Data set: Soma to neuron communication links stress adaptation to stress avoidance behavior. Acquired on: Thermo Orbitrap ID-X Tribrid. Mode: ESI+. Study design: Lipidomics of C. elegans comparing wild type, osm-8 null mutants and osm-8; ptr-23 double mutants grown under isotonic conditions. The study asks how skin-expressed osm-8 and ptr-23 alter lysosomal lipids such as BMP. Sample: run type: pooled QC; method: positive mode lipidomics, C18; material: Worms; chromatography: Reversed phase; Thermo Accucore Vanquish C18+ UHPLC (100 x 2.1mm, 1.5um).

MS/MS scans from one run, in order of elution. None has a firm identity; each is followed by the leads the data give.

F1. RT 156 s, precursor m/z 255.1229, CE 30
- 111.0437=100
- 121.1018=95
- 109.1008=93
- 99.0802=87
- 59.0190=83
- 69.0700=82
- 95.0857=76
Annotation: Tentative composition C13H19O5+. A better scan would help confirm this. The spectrum may be mixed.
Peaks: m/z 121.1018 C9H13+ | m/z 111.0437 C6H7O2+ | m/z 109.1008 C8H13+ | m/z 99.0802 C6H11O+ | m/z 95.0857 C7H11+ | m/z 69.0700 C5H9+

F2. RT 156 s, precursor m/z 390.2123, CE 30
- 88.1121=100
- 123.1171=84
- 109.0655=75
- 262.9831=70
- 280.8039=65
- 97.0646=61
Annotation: Tentative composition C18H32NO8+. A better scan would help confirm this. The spectrum may be mixed.
Peaks: m/z 123.1171 C9H15+ | m/z 109.0655 C7H9O+ | m/z 97.0646 C6H9O+ | m/z 88.1121 C5H14N+

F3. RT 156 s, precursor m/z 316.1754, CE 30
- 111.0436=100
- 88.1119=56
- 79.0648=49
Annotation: Tentative composition C15H26NO6+. A better scan would help confirm this. The spectrum may be mixed.
Peaks: m/z 111.0436 C6H7O2+ | m/z 88.1119 C5H14N+

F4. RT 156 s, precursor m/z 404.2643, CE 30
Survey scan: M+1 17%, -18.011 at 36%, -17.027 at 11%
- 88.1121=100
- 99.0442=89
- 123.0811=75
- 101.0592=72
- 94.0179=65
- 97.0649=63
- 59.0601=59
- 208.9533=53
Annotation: Tentative composition C20H38NO7+. A better scan would help confirm this.
Peaks: m/z 123.0811 C8H11O+ | m/z 101.0592 C5H9O2+ | m/z 99.0442 C5H7O2+ | m/z 97.0649 C6H9O+ | m/z 88.1121 C5H14N+

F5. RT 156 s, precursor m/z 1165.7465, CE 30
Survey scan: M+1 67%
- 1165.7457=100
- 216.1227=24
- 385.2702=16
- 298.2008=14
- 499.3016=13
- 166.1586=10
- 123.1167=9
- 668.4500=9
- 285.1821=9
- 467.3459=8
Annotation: Fragments with one fitting formula: 166.1586 C11H20N+, 123.1167 C9H15+.

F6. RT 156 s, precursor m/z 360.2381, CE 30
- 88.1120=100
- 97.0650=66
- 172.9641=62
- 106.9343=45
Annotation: Tentative composition C18H34NO6+. A better scan would help confirm this. The spectrum may be mixed.
Peaks: m/z 97.0650 C6H9O+ | m/z 88.1120 C5H14N+

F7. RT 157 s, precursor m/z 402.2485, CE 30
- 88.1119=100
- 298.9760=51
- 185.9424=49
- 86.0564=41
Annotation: Tentative composition C20H36NO7+. A better scan would help confirm this. The spectrum may be mixed.

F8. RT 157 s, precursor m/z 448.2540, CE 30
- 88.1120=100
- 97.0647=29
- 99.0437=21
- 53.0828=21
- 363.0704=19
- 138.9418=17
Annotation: Fragments with one fitting formula: 99.0437 C5H7O2+, 97.0647 C6H9O+, 88.1120 C5H14N+. The spectrum may be mixed.

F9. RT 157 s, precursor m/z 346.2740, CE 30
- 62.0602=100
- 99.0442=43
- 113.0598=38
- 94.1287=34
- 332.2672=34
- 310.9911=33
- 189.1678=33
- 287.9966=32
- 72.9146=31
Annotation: Tentative composition C22H36NO2+. Much of the strong signal is not assigned to this ion. The spectrum may be mixed.

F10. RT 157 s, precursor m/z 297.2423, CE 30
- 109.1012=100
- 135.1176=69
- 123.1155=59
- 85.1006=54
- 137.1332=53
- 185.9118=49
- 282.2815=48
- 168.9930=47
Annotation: Tentative composition C18H33O3+. The spectrum may be mixed.

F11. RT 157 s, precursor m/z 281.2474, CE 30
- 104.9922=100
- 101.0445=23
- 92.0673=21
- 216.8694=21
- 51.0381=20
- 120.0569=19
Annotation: Tentative composition C18H33O2+. A better scan would help confirm this. Much of the strong signal is not assigned to this ion. The spectrum may be mixed.

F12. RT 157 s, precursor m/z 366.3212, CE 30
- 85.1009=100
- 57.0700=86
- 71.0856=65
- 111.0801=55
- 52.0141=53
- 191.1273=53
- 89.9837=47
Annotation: C19H44NO5+; most likely C19H40O5 as [M+NH4]+. No structure assigned. The spectrum may be mixed.
Peaks: m/z 191.1273 C9H19O4+ | m/z 111.0801 C7H11O+ | m/z 85.1009 C6H13+ | m/z 71.0856 C5H11+ | m/z 57.0700 C4H9+

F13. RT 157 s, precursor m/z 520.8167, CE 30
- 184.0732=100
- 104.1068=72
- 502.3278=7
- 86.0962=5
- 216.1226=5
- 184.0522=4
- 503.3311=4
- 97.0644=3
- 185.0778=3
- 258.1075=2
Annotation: Fragments with one fitting formula: 104.1068 C5H14NO+, 86.0962 C5H12N+. Often a marker: 104.1068 (choline); isomers are possible. The spectrum may be mixed.

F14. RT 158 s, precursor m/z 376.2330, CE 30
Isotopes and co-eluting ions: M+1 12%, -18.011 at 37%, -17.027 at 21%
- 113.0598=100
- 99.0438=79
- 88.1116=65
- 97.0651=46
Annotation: Tentative composition C18H34NO7+.
Peaks: m/z 113.0598 C6H9O2+ | m/z 99.0438 C5H7O2+ | m/z 97.0651 C6H9O+ | m/z 88.1116 C5H14N+

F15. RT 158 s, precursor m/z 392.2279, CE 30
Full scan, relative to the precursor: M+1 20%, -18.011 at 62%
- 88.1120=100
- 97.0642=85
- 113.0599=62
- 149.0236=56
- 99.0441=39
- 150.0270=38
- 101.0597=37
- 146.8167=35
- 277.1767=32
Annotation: Tentative composition C18H34NO8+.
Peaks: m/z 149.0236 C8H5O3+ | m/z 113.0599 C6H9O2+ | m/z 101.0597 C5H9O2+ | m/z 99.0441 C5H7O2+ | m/z 97.0642 C6H9O+

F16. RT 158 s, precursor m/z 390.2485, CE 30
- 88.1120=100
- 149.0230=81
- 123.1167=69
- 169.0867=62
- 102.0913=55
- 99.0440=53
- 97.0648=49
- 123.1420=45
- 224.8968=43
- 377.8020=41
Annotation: Tentative composition C19H36NO7+. The call may need more than this one scan. The spectrum may be mixed.
Peaks: m/z 149.0230 C8H5O3+ | m/z 123.1167 C9H15+ | m/z 99.0440 C5H7O2+ | m/z 97.0648 C6H9O+

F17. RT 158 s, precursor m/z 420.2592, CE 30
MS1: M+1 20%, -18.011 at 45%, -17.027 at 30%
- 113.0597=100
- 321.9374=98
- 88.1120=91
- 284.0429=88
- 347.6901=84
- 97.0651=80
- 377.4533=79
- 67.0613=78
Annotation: Tentative composition C20H38NO8+. A better scan would help confirm this.

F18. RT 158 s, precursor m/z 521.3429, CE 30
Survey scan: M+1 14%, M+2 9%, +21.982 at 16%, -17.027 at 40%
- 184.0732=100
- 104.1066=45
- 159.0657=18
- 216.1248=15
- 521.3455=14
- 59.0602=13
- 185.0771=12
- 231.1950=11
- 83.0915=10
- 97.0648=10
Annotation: Likely the lipid LPC 18:2 (C26H50NO7P, [M+H]+). The selected precursor is its M+1 isotope peak.

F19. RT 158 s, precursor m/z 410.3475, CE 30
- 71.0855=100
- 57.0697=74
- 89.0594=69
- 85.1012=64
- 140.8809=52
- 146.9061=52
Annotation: C21H48NO6+; most likely C21H44O6 as [M+NH4]+. No structure assigned. Class: Organooxygen compounds. The spectrum may be mixed.
Peaks: m/z 85.1012 C6H13+ | m/z 71.0855 C5H11+ | m/z 57.0697 C4H9+
Ranked candidates for C21H44O6 [M+NH4]+: 2-[2-[2-[2-(2-undecoxyethoxy)ethoxy]ethoxy]ethoxy]ethanol, CCCCCCCCCCCOCCOCCOCCOCCOCCO 30% | CCC(C)CCCCCCCOCCOCCOCCOCCOCCO 5% | none of these 65%

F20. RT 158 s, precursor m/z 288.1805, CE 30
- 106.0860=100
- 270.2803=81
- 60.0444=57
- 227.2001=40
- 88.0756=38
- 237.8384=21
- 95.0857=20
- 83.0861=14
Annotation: Tentative composition C14H26NO5+. The spectrum may be mixed.
Peaks: m/z 106.0860 C4H12NO2+ | m/z 95.0857 C7H11+ | m/z 88.0756 C4H10NO+ | m/z 83.0861 C6H11+ | m/z 60.0444 C2H6NO+

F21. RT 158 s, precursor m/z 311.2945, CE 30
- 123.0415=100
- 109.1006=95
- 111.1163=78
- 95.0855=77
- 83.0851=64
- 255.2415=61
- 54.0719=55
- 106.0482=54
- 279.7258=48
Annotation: Tentative composition C20H39O2+. The spectrum may be mixed.

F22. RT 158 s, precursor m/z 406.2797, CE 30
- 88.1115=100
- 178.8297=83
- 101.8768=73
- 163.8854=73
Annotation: Tentative composition C20H40NO7+. Another ion of the same compound would help confirm this. Much of the strong signal is not assigned to this ion. The spectrum may be mixed.

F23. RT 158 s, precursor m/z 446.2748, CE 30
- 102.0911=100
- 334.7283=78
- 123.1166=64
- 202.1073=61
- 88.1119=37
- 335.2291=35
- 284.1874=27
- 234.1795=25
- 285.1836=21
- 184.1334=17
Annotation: Fragments with one fitting formula: 123.1166 C9H15+, 102.0911 C5H12NO+, 88.1119 C5H14N+. The spectrum may be mixed.

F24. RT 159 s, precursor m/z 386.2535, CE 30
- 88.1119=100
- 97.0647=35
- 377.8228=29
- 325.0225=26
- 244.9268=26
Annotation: Tentative composition C20H36NO6+. The spectrum may be mixed.
Peaks: m/z 97.0647 C6H9O+ | m/z 88.1119 C5H14N+

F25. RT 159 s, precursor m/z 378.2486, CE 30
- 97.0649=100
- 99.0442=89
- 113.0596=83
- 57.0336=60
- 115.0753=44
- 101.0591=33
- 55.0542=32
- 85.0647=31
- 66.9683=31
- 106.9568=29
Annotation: C18H36NO7+; most likely C18H32O7 as [M+NH4]+. No structure assigned. The spectrum may be mixed.
Peaks: m/z 115.0753 C6H11O2+ | m/z 113.0596 C6H9O2+ | m/z 101.0591 C5H9O2+ | m/z 99.0442 C5H7O2+ | m/z 97.0649 C6H9O+ | m/z 85.0647 C5H9O+ | m/z 57.0336 C3H5O+ | m/z 55.0542 C4H7+

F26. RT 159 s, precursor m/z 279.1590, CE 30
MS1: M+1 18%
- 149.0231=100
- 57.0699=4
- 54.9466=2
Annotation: C16H23O4+; most likely C16H22O4 as [M+H]+. No structure assigned. Class: Benzene and substituted derivatives.
Peaks: m/z 149.0231 C8H5O3+ | m/z 57.0699 C4H9+
Ranked candidates for C16H22O4 [M+H]+: Dibutyl phthalate, CCCCOC(=O)c1ccccc1C(=O)OCCCC 32% | Diisobutyl phthalate, CC(C)COC(=O)c1ccccc1C(=O)OCC(C)C 17% | Octyl hydrogen phthalate, CCCCCCCCOC(=O)c1ccccc1C(=O)O 3% | none of these 48%

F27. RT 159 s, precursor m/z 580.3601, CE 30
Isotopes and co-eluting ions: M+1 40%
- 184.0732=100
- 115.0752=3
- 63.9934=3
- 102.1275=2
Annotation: C28H55NO9P+; most likely C28H54NO9P as [M+H]+. No structure assigned. Class: Glycerophospholipids. A better scan would help confirm this.
Peaks: m/z 184.0732 C5H15NO4P+

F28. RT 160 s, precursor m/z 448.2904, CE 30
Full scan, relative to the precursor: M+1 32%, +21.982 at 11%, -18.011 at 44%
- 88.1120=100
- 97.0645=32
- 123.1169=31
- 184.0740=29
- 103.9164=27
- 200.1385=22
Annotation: Fragments with one fitting formula: 123.1169 C9H15+, 97.0645 C6H9O+, 88.1120 C5H14N+.

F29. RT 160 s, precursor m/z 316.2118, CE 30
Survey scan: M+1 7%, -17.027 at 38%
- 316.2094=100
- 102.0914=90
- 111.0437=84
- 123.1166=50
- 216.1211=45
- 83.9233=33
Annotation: Tentatively COC(=O)CCC(=O)OCCN1C(C)(C)CC(O)CC1(C)C (C16H29NO5, [M+H]+).
Peaks: m/z 316.2094 C16H30NO5+ (precursor) | m/z 123.1166 C9H15+ | m/z 111.0437 C6H7O2+ | m/z 102.0914 C5H12NO+
Ranked candidates for C16H29NO5 [M+H]+: COC(=O)CCC(=O)OCCN1C(C)(C)CC(O)CC1(C)C 52% | none of these 48%

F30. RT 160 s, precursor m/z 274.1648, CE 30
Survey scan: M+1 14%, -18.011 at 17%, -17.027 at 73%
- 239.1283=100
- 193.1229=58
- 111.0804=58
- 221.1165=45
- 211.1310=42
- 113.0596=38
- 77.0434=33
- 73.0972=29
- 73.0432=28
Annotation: Composition C13H24NO5+; not identified further. A better scan would help confirm this.
Peaks: m/z 239.1283 C13H19O4+ (H2O + NH3 lost) | m/z 221.1165 C13H17O3+ (2 H2O + NH3 lost) | m/z 193.1229 C12H17O2+ (CH7NO3 lost) | m/z 113.0596 C6H9O2+ | m/z 111.0804 C7H11O+

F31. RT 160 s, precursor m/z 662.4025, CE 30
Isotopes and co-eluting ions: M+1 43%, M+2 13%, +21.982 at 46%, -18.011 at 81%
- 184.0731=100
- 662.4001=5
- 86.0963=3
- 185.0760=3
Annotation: C33H61NO10P+; most likely C33H60NO10P as [M+H]+. No structure assigned. Class: Glycerophospholipids.
Peaks: m/z 662.4001 C33H61NO10P+ (precursor) | m/z 184.0731 C5H15NO4P+

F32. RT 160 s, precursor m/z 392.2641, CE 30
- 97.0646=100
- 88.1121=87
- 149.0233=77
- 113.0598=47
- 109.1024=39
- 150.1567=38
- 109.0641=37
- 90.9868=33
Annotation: Tentative composition C19H38NO7+. Another ion of the same compound would help confirm this. The spectrum may be mixed.
Peaks: m/z 149.0233 C8H5O3+ | m/z 113.0598 C6H9O2+ | m/z 109.0641 C7H9O+ | m/z 97.0646 C6H9O+ | m/z 88.1121 C5H14N+

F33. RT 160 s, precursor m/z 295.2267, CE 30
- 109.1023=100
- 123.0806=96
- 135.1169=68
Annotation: Tentative composition C18H31O3+. The spectrum may be mixed.
Peaks: m/z 135.1169 C10H15+ | m/z 123.0806 C8H11O+

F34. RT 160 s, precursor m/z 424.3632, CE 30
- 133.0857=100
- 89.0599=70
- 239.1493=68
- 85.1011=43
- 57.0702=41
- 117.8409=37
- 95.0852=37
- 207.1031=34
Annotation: [M+NH4]+ of C22H46O6; probably Laureth-5, CCCCCCCCCCCCOCCOCCOCCOCCOCCO or a near isomer. Class: Organooxygen compounds. The spectrum may be mixed.
Peaks: m/z 239.1493 C10H23O6+ | m/z 95.0852 C7H11+ | m/z 85.1011 C6H13+ | m/z 57.0702 C4H9+
Ranked candidates for C22H46O6 [M+NH4]+: Laureth-5, CCCCCCCCCCCCOCCOCCOCCOCCOCCO 29% | CCCCCCCCCCC(C)OCCOCCOCCOCCOCCO 17% | none of these 54%
